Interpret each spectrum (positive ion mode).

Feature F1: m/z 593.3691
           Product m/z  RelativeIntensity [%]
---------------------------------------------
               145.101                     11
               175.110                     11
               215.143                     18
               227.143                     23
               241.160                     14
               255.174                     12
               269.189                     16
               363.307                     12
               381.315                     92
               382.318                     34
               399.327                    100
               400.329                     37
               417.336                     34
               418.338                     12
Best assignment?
Ion C33H53O9+, likely [M+H]+ of C33H52O9; structure open. RT 5.9 min.

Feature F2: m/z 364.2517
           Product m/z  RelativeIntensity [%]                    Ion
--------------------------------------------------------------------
                81.070                      8                C6H9+
                95.085                     16               C7H11+
               108.011                      8            C2H6NO2S+
               109.102                     22
               123.117                      6               C9H15+
               126.021                    100            C2H8NO3S+
               128.017                      4
Best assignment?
[M+H]+ of C18H37NO4S; a weak lead is Tau-C16:0, CCCCCCCCCCCCCCCC(=O)NCCS(=O)(=O)O or something close to it. Likely class: Fatty Acyls. (p = 0.67). RT 6.5 min.
Ranked candidates for C18H37NO4S [M+H]+: 0.67 Tau-C16:0, CCCCCCCCCCCCCCCC(=O)NCCS(=O)(=O)O; 0.33 not listed

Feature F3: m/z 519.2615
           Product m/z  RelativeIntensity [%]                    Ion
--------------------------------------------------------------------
               307.107                      6          C18H15N2O3+
               308.119                      7            C23H16O+•
               363.171                     12 C25H24NaO+ loss of C7H12N2O2
               420.237                      5
               519.262                    100 C32H36N2NaO3+ (precursor)
Which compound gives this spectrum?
Ion formula probably C32H36N2NaO3+. Another ion of the same compound would help confirm this. (p = 0.81). RT 8.2 min.

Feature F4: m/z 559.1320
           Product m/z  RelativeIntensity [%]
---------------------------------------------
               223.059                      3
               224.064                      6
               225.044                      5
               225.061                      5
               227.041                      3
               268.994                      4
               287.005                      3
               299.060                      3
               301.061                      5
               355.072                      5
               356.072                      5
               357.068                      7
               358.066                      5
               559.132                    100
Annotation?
Likely siloxane background ion. This scan alone may not settle the call. (p = 0.93). RT 8.4 min.

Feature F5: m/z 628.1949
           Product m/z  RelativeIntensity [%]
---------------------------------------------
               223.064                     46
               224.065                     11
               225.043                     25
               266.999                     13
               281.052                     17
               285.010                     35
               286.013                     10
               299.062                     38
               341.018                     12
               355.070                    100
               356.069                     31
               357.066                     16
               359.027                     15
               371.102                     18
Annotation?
No formula scored well. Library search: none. RT 9.0 min.

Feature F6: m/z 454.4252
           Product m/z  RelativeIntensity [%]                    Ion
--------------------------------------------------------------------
               121.102                     11               C9H13+
               138.127                     69              C9H16N+
               139.131                      7
               166.122                     87            C10H16NO+
               167.124                      8
               184.133                     51           C10H18NO2+
               185.137                      8
               268.297                     19
               270.315                    100 C18H40N+ loss of C10H16O3
               271.318                     21
               408.419                     26 C27H54NO+ loss of CH2O2
               409.423                      8
               436.415                     25 C28H54NO2+ loss of H2O
               437.418                     10
What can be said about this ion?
[M+H]+ of C28H55NO3; a weak lead is 10-(octadecylamino)-10-oxodecanoic acid, CCCCCCCCCCCCCCCCCCNC(=O)CCCCCCCCC(=O)O or something close to it. Likely class: Fatty Acyls. (p = 0.69). RT 9.1 min.
Ranked candidates for C28H55NO3 [M+H]+: 0.69 10-(octadecylamino)-10-oxodecanoic acid, CCCCCCCCCCCCCCCCCCNC(=O)CCCCCCCCC(=O)O; 0.31 not listed

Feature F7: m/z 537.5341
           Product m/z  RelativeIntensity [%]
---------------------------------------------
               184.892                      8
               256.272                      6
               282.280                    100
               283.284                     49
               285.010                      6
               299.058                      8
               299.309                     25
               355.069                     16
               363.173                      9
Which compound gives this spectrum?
The ion is C34H69N2O2+. RT 9.6 min.

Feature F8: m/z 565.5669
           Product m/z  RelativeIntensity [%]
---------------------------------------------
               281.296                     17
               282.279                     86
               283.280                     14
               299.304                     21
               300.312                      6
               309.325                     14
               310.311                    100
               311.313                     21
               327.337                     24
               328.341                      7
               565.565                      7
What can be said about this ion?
The ion is C36H73N2O2+. RT 9.6 min.

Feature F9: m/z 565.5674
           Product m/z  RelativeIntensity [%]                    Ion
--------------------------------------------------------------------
               281.296                     19
               282.280                    100            C18H36NO+
               283.283                     22
               299.305                     21           C18H39N2O+
               300.308                      5
               309.328                     18
               310.311                     97            C20H40NO+
               311.313                     27
               327.337                     28           C20H43N2O+
               565.564                      7 C36H73N2O2+ (precursor)
What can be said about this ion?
[M+H]+ of C36H72N2O2; probably N-[2-(hexadecanoylamino)ethyl]octadecanamide, CCCCCCCCCCCCCCCCCC(=O)NCCNC(=O)CCCCCCCCCCCCCCC or a near isomer. (p = 0.73). RT 9.7 min.
Ranked candidates for C36H72N2O2 [M+H]+: 0.73 N-[2-(hexadecanoylamino)ethyl]octadecanamide, CCCCCCCCCCCCCCCCCC(=O)NCCNC(=O)CCCCCCCCCCCCCCC; 0.27 not listed

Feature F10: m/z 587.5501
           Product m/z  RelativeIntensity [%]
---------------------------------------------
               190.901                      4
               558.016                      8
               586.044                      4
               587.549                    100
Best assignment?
The ion is C36H72N2NaO2+. Another ion of the same compound would help confirm this. RT 9.7 min.

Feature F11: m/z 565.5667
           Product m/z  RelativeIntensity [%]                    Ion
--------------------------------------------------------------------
               281.295                     17            C18H37N2+
               282.280                    100            C18H36NO+
               283.282                     21
               299.306                     26           C18H39N2O+
               300.308                      5
               309.327                     19            C20H41N2+
               310.311                    100            C20H40NO+
               311.314                     25
               327.337                     23           C20H43N2O+
               328.339                      5
               565.567                      7 C36H73N2O2+ (precursor)
Annotation?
[M+H]+ of C36H72N2O2; probably N-[2-(hexadecanoylamino)ethyl]octadecanamide, CCCCCCCCCCCCCCCCCC(=O)NCCNC(=O)CCCCCCCCCCCCCCC or a near isomer. Likely class: Fatty Acyls. (p = 0.73). RT 9.7 min.
Ranked candidates for C36H72N2O2 [M+H]+: 0.73 N-[2-(hexadecanoylamino)ethyl]octadecanamide, CCCCCCCCCCCCCCCCCC(=O)NCCNC(=O)CCCCCCCCCCCCCCC; 0.27 not listed

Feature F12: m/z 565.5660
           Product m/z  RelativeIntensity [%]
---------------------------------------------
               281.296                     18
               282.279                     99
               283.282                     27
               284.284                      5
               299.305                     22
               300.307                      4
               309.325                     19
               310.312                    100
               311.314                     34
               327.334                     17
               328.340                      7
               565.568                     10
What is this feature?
Ion formula probably C36H73N2O2+. This spectrum alone may not be enough to confirm it. RT 10.3 min.

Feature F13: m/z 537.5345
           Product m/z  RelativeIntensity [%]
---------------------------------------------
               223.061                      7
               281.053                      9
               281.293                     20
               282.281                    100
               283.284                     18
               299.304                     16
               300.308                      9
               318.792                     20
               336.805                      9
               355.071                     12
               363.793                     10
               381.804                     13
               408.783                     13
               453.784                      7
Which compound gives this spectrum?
The ion is C34H69N2O2+. This scan alone may not settle the call. RT 10.3 min.

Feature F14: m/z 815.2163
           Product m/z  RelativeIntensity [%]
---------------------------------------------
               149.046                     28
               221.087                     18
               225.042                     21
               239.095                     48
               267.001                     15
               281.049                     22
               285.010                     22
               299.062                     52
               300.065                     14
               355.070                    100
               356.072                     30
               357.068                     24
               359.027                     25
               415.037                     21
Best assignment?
Fragments with one fitting formula: 149.046 C6H5N4O+. No formula scored well. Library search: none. RT 10.4 min.

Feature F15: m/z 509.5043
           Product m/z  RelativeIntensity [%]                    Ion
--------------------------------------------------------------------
               226.216                     11            C14H28NO+
               253.265                      8
               254.247                     99            C16H32NO+
               255.252                     18
               271.275                     16           C16H35N2O+
               281.294                     15            C18H37N2+
               282.279                    100            C18H36NO+
               283.281                     15
               299.305                     15           C18H39N2O+
               300.309                      5
               310.315                      8
               509.506                      6 C32H65N2O2+ (precursor)
What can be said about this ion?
[M+H]+ of C32H64N2O2; a weak lead is N-[2-(tetradecanoylamino)ethyl]hexadecanamide, CCCCCCCCCCCCCCCC(=O)NCCNC(=O)CCCCCCCCCCCCC or something close to it. Likely class: Fatty Acyls. (p = 0.50). RT 10.6 min.
Ranked candidates for C32H64N2O2 [M+H]+: 0.50 N-[2-(tetradecanoylamino)ethyl]hexadecanamide, CCCCCCCCCCCCCCCC(=O)NCCNC(=O)CCCCCCCCCCCCC; 0.50 not listed

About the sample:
Sample origin: Acinonyx jubatus
Acquired on: maXis
Material: feces
Health: healthy
Treatment: Special Beef diet
Dataset: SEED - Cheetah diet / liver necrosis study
Tags: cheetah, liver, diet, food, fecal
